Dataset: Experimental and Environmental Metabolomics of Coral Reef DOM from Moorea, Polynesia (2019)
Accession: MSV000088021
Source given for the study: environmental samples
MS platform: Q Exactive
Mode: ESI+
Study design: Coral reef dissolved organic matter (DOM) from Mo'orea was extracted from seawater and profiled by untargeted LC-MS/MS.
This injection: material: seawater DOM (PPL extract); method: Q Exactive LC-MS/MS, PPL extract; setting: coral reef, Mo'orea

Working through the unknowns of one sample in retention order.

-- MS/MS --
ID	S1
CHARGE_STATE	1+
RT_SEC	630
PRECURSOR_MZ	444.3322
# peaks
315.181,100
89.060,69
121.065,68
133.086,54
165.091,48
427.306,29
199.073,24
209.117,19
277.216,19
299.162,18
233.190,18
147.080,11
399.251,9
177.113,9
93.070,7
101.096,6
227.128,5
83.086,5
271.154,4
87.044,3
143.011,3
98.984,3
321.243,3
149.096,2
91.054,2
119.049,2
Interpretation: [M+NH4]+ of C24H42O6, probably CC(C)(C)CC(C)(C)c1ccc(OCCOCCOCCOCCOCCO)cc1.
Peak formulas, by exact mass: 83.086 C6H11+ | 93.070 C7H9+ | 101.096 C6H13O+ | 121.065 C8H9O+ | 147.080 C10H11O+ | 165.091 C10H13O2+ | 209.117 C12H17O3+ | 227.128 C12H19O4+ | 233.190 C16H25O+ | 271.154 C14H23O5+ | 315.181 C16H27O6+ | 427.306 C24H43O6+
Chance of each structure for C24H42O6 [M+NH4]+: CC(C)(C)CC(C)(C)c1ccc(OCCOCCOCCOCCOCCO)cc1, p=0.75 | other, p=0.25

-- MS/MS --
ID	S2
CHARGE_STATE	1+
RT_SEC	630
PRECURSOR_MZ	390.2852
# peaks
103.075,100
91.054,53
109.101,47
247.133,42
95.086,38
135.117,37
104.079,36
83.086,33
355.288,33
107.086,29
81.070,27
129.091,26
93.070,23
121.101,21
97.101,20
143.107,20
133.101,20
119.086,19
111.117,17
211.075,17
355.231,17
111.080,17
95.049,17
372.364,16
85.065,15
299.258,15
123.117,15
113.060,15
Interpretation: Ion formula probably C20H40NO6+.
Peak formulas, by exact mass: 81.070 C6H9+ | 83.086 C6H11+ | 85.065 C5H9O+ | 91.054 C7H7+ | 93.070 C7H9+ | 95.049 C6H7O+ | 95.086 C7H11+ | 97.101 C7H13+ | 103.075 C5H11O2+ | 107.086 C8H11+ | 109.101 C8H13+ | 111.080 C7H11O+ | 111.117 C8H15+ | 113.060 C6H9O2+ | 119.086 C9H11+ | 121.101 C9H13+ | 123.117 C9H15+ | 129.091 C7H13O2+ | 133.101 C10H13+ | 135.117 C10H15+ | 143.107 C8H15O2+ | 299.258 C18H35O3+

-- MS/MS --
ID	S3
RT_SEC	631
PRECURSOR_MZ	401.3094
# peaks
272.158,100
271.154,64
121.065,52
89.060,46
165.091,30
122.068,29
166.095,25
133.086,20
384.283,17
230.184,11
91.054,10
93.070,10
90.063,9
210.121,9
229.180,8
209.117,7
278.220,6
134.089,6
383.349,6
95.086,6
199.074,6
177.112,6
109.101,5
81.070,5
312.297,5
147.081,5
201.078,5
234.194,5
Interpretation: Ion C22H42NO5+, likely [M+NH4]+ of C22H38O5; structure open. What was isolated is the M+1 isotope of that ion.
